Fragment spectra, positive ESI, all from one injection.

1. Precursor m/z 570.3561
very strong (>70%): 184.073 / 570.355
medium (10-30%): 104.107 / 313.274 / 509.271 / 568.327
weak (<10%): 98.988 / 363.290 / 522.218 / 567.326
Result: A weak lead: LPC 22:5, C30H52NO7P, [M+H]+. (p = 0.56). Eluted at 4.3 min.
Annotated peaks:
- 104.107 = C5H14NO+
- 184.073 = C5H15NO4P+
- 313.274 = C19H37O3+
- 363.290 = C23H39O3+
- 570.355 = C30H53NO7P+ precursor

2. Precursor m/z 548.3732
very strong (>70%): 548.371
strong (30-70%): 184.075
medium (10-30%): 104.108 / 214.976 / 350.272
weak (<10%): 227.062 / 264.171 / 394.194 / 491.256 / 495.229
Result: Ion formula probably C28H55NO7P+. This scan alone may not settle the call. Eluted at 4.5 min.

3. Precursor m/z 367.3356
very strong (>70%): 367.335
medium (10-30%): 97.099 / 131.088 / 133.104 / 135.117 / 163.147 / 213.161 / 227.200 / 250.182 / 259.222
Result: Ion formula probably C27H43+. Much of the strong signal is not assigned to this ion. Eluted at 5.7 min.

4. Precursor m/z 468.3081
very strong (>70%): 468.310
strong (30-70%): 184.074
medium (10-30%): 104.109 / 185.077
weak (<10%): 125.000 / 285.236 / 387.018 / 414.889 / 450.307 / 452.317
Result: Ion formula C22H47NO7P+; adduct and structure open. Likely class: Glycerophospholipids. This scan alone may not settle the call. (p = 0.98). Eluted at 4.0 min.
Annotated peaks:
- 125.000 = C2H6O4P+
- 184.074 = C5H15NO4P+
- 468.310 = C22H47NO7P+ precursor

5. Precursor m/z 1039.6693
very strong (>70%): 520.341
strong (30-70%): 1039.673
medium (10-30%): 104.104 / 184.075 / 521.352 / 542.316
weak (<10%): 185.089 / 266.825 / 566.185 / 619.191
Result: Ion formula probably C52H101N2O14P2+. This scan alone may not settle the call. Much of the strong signal is not assigned to this ion. Eluted at 4.3 min.

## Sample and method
Source: Homo sapiens
Mass spectrometer: maXis
Preparation in this study: Blood plasma untargeted LC-MS/MS on a maXis qTOF, positive mode.
Material: blood plasma
Method: LC-MS/MS positive mode maXis
Clinical group: after antibiotics
Time: 360 min after dosing
Treatment: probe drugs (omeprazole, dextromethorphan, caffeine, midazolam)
Dataset: INN - Drug Metabolism Blood
MassIVE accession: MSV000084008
